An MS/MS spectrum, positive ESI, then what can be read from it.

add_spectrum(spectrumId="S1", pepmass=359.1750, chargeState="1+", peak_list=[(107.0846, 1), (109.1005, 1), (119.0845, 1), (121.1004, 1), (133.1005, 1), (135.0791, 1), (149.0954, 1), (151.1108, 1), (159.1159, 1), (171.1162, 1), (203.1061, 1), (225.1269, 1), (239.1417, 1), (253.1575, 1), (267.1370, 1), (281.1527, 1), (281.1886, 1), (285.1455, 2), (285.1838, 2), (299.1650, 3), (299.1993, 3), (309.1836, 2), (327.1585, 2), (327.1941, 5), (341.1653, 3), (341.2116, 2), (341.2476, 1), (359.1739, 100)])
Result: Low-mass fragments fit 171.1162 C13H15+, 159.1159 C12H15+, 151.1108 C10H15O+, 149.0954 C10H13O+, 133.1005 C10H13+, 121.1004 C9H13+, 109.1005 C8H13+. Eluted at 589 s.

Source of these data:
Source given for the study: environmental samples
MS platform: LTQ Orbitrap Elite
This injection: method: positive mode DDA LC-MS/MS, LTQ Orbitrap Elite; extract: PPL solid-phase extraction; setting: coastal pier, diel sampling; material: seawater dissolved organic matter
Data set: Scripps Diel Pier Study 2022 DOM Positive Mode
